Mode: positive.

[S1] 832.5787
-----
184.0729/100.0
146.9803/19.2 C2H5NaO4P+
649.5188/13.7
773.5082/12.6 C43H75NaO8P+ loss of C3H9N
650.5156/8.9
832.5813/8.2 C46H84NNaO8P+ (precursor)
185.0743/5.6
164.9884/4.4
774.5231/4.0
-----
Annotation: Ion formula probably C46H84NNaO8P+. Likely class: Glycerophospholipids. Retention time: 7.8 min.

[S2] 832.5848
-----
184.0727/100.0
146.9813/16.1 C2H5NaO4P+
649.5153/13.2
650.5190/6.1
773.5136/5.9 C43H75NaO8P+ loss of C3H9N
185.0743/4.8
627.5408/4.4
774.5107/4.0 C42H74NNaO8P+ loss of C4H10
-----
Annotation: Ion formula probably C46H84NNaO8P+. Likely class: Glycerophospholipids. Retention time: 7.8 min.

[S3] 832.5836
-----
184.0736/100.0
146.9809/56.4 C2H5NaO4P+
649.5135/39.4
832.5859/27.2 C46H84NNaO8P+ (precursor)
773.5149/26.0 C43H75NaO8P+ loss of C3H9N
650.5031/22.2
774.5226/13.6
627.5366/13.3
651.5260/10.8
185.0790/4.2
-----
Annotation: Ion formula probably C46H84NNaO8P+. Retention time: 8.0 min.

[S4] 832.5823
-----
184.0732/100.0
146.9821/64.3 C2H5NaO4P+
649.5183/49.6
650.5153/23.9
773.5059/18.6 C43H75NaO8P+ loss of C3H9N
341.3033/11.2 C21H41O3+
774.5102/10.7 C42H74NNaO8P+ loss of C4H10
647.4962/9.9
651.5215/9.6
771.5004/9.3
648.5035/9.1 C37H72NNaO4P+ loss of C9H12O4
627.5279/8.8
775.5074/7.9
652.5024/6.4
-----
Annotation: Ion formula probably C46H84NNaO8P+. Likely class: Glycerophospholipids. Retention time: 8.1 min.

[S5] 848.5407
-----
780.5537/100.0
146.9807/86.3 C2H5NaO4P+
597.4890/62.7
721.4856/49.9
782.5695/39.2
781.5485/38.1
575.5009/27.5
722.4811/26.8
599.4975/24.0
598.4919/23.3
723.4698/18.6
577.5164/10.1
783.5439/9.6
576.4968/8.8
-----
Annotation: Ion formula probably C45H80NNaO10P+. This ion alone may not settle the call. Retention time: 8.2 min.

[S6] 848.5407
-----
780.5565/100.0
146.9820/95.6 C2H5NaO4P+
597.4799/59.7
721.4781/53.5
781.5570/51.3
782.5681/49.9
722.4818/31.5
723.4904/30.2
599.4955/25.7
598.4873/24.2
575.4971/23.0
184.0705/15.0
783.5471/14.1 C44H80O9P+ loss of CNNaO
724.4892/12.2
-----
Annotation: Ion formula probably C45H80NNaO10P+. This ion alone may not settle the call. Retention time: 8.3 min.

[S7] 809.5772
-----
184.0726/100.0 C5H15NO4P+
809.5753/28.1 C45H82N2O8P+ (precursor)
146.9811/10.4
185.0769/5.7
-----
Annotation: Ion formula probably C45H82N2O8P+. This scan alone may not settle the call. Retention time: 8.4 min.

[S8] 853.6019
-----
853.6022/100.0 C47H86N2O9P+ (precursor)
146.9820/8.0
782.5645/6.2 C44H81NO8P+ loss of C3H5NO
599.4973/5.8
723.4909/4.8 C41H72O8P+ loss of C6H14N2O
783.5750/4.2
598.4961/4.1 C35H69NO4P+
783.5305/3.1 C42H76N2O9P+ loss of C5H10
781.5345/2.9 C44H78O9P+ loss of C3H8N2
784.5813/2.8 C44H83NO8P+ loss of C3H3NO
722.4941/2.7 C44H69NO5P+ loss of C3H17NO4
724.4974/2.7
577.5081/2.3
722.4621/1.9
-----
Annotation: Ion formula probably C47H86N2O9P+. This scan alone may not settle the call. Retention time: 8.4 min.

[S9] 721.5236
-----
721.5203/100.0 C41H74N2O6P+ (precursor)
184.0723/11.6 C5H15NO4P+
719.4992/1.7
185.0751/0.9
719.4243/0.6
-----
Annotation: Ion formula probably C41H74N2O6P+. This scan alone may not settle the call. Retention time: 8.4 min.

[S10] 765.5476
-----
765.5480/100.0 C43H78N2O7P+ (precursor)
184.0729/25.4 C5H15NO4P+
185.0761/5.1
186.0754/2.3
-----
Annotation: Tentatively the lipid SM 38:6;O3 (C43H77N2O7P, [M+H]+). This scan alone may not settle the call. Retention time: 8.5 min.

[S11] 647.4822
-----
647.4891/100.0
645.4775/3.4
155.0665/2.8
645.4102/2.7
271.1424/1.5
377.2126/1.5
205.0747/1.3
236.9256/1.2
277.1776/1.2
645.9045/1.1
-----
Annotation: Ion formula C37H68NaO7+; adduct and structure open. This scan alone may not settle the call. Retention time: 8.6 min.

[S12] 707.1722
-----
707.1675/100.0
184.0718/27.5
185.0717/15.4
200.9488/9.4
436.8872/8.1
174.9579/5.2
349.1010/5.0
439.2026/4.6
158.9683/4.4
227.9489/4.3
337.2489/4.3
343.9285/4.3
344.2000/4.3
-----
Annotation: Reads as siloxane background ion. This scan alone may not settle the call. Retention time: 8.6 min.

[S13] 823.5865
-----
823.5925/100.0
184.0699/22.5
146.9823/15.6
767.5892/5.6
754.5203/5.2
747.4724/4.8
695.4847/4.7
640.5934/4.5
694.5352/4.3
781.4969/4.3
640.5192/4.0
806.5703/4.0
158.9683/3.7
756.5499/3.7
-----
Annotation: Ion formula probably C46H84N2O8P+. This scan alone may not settle the call. Retention time: 8.7 min.

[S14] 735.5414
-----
184.0733/100.0 C5H15NO4P+
735.5396/90.6 C42H76N2O6P+ (precursor)
185.0757/9.1
-----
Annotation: Tentatively the lipid SM 37:6;O2 (C42H75N2O6P, [M+H]+). This scan alone may not settle the call. Retention time: 8.7 min.

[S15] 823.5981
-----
823.5933/100.0 C46H84N2O8P+ (precursor)
184.0748/56.2
146.9842/50.7 C4H4O4P+
100.1159/11.9
754.5666/8.0
226.9443/7.5
388.8409/7.3
753.5856/7.3 C43H82N2O6P+ loss of C3H2O2
640.5945/7.0
422.2088/6.6
147.9819/6.3
462.8842/6.3
778.6588/6.3
678.5432/6.3
-----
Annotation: Ion formula probably C46H84N2O8P+. Retention time: 8.7 min.

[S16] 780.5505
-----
146.9816/100.0 C2H5NaO4P+
184.0724/72.2
597.4862/46.8
780.5533/33.0 C42H80NNaO8P+ (precursor)
721.4777/31.3 C39H71NaO8P+ loss of C3H9N
575.5010/21.4
598.4891/20.6
599.4929/16.4
722.4814/14.1
723.4932/11.9 C39H73NaO8P+ loss of C3H7N
576.5054/9.5
577.5142/8.4
600.5073/4.6
164.9934/4.5
-----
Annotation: Likely formula C42H80NO8P ([M+Na]+, ion C42H80NNaO8P+). Likely class: Glycerophospholipids. Retention time: 8.7 min.

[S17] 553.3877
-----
313.1785/100.0 C15H30NaO3S+
553.3840/22.8 C30H58NaO5S+ (precursor)
314.1858/20.3
551.3517/10.4
263.1971/7.7 C15H28NaO2+
315.1732/6.2
264.1965/5.2
226.9510/4.8
-----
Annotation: Ion formula probably C30H58NaO5S+. Retention time: 8.9 min.
Possible structures for C30H58O5S [M+Na]+ (probability): Didodecyl 3,3'-sulphinylbispropionate, CCCCCCCCCCCCOC(=O)CC[S+]([O-])CCC(=O)OCCCCCCCCCCCC 0.37 | none of these 0.63

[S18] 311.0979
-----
279.0739/100.0 C14H10F3N2O+ loss of CH4O
280.0732/25.4
311.0959/20.7
264.0532/9.1
239.0612/8.1 C11H9F2N2O2+ loss of C4H5F
271.0843/6.0
176.0626/4.9
291.0953/4.5 C15H13F2N2O2+ loss of HF
-----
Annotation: Tentatively COC(=O)c1cccnc1Nc1cccc(C(F)(F)F)c1C (C15H13F3N2O2, [M+H]+). Retention time: 9.2 min.
Possible structures for C15H13F3N2O2 [M+H]+ (probability): COC(=O)c1cccnc1Nc1cccc(C(F)(F)F)c1C 0.69 | none of these 0.31

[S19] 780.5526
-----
146.9819/100.0
184.0739/67.2
597.4846/38.5
575.5015/28.4 C37H67O4+
780.5486/20.9 C44H79NO8P+ (precursor)
721.4744/19.3 C41H70O8P+ loss of C3H9N
598.4794/13.7
599.4944/12.7
577.5143/9.3
164.9915/8.3
723.5019/7.8 C41H72O8P+ loss of C3H7N
239.2336/7.1
226.9496/6.9
465.2463/6.8
-----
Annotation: Ion formula probably C44H79NO8P+. Likely class: Glycerophospholipids. Retention time: 9.3 min.

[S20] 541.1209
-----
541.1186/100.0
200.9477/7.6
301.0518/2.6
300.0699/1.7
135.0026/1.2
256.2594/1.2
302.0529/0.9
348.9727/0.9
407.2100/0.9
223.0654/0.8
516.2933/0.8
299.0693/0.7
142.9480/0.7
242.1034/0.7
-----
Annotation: Reads as siloxane background ion. This scan alone may not settle the call. Retention time: 9.3 min.

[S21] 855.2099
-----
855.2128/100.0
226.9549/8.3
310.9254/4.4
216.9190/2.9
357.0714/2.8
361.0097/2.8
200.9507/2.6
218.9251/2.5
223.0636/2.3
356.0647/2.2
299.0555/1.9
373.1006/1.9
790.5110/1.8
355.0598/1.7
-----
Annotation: Ion formula probably C42H40NaO18+. This scan alone may not settle the call. Retention time: 9.4 min.

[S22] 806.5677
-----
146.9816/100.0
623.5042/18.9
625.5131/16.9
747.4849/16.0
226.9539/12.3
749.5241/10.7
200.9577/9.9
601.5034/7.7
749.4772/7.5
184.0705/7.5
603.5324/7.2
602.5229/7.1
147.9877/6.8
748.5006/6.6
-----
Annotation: Ion formula probably C46H81NO8P+. Some main peaks are unassigned, so the spectrum may be mixed. Retention time: 9.4 min.

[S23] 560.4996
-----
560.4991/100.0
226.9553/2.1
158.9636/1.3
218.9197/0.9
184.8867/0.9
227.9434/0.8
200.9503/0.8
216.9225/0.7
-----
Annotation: Ion formula C34H67NNaO3+; adduct and structure open. This ion alone may not settle the call. Retention time: 9.4 min.

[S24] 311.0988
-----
279.0727/100.0 C14H10F3N2O+ loss of CH4O
311.1010/27.2 C15H14F3N2O2+ (precursor)
280.0702/17.2
259.0669/8.4
239.0633/7.6 C11H9F2N2O2+ loss of C4H5F
257.0715/5.8
264.0468/5.8
280.0404/5.5
176.0640/4.2
-----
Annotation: Tentatively COC(=O)c1cccnc1Nc1cccc(C(F)(F)F)c1C (C15H13F3N2O2, [M+H]+). Retention time: 9.4 min.
Possible structures for C15H13F3N2O2 [M+H]+ (probability): COC(=O)c1cccnc1Nc1cccc(C(F)(F)F)c1C 0.69 | none of these 0.31

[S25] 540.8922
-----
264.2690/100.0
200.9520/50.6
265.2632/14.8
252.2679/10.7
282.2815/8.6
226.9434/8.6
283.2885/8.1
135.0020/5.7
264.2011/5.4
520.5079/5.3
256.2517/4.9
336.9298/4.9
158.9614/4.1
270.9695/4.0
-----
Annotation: Reads as inorganic or metal-containing ion. This scan alone may not settle the call. Retention time: 9.5 min.

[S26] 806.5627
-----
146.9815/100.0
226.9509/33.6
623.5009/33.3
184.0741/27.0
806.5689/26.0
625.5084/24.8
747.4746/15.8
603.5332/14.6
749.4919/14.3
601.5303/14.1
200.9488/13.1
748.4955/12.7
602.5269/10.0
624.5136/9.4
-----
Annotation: Ion formula probably C46H81NO8P+. This scan alone may not settle the call. Retention time: 9.5 min.

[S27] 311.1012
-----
279.0729/100.0 C14H10F3N2O+ loss of CH4O
311.0971/23.0 C15H14F3N2O2+ (precursor)
264.0487/19.8
280.0802/17.0
291.0871/4.6
259.0698/4.2
-----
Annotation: Tentatively COC(=O)c1cccnc1Nc1cccc(C(F)(F)F)c1C (C15H13F3N2O2, [M+H]+). Retention time: 9.5 min.
Possible structures for C15H13F3N2O2 [M+H]+ (probability): COC(=O)c1cccnc1Nc1cccc(C(F)(F)F)c1C 0.69 | none of these 0.31

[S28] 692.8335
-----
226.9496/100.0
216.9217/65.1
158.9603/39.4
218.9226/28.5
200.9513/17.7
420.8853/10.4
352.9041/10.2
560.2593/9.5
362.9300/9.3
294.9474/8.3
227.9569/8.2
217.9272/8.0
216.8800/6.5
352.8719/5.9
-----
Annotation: Reads as inorganic or metal-containing ion. This scan alone may not settle the call. Retention time: 9.6 min.

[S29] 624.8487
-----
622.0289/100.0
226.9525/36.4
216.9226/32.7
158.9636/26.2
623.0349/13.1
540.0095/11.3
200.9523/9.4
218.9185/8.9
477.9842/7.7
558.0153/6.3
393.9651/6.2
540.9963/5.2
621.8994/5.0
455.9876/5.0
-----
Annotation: Reads as inorganic or metal-containing ion. This scan alone may not settle the call. Retention time: 9.6 min.

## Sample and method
Source given for the study: animalia
Mass spectrometer: maXis
Preparation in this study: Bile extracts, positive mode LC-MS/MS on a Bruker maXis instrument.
Material: bile
Method: positive mode LC-MS/MS, maXis
Study: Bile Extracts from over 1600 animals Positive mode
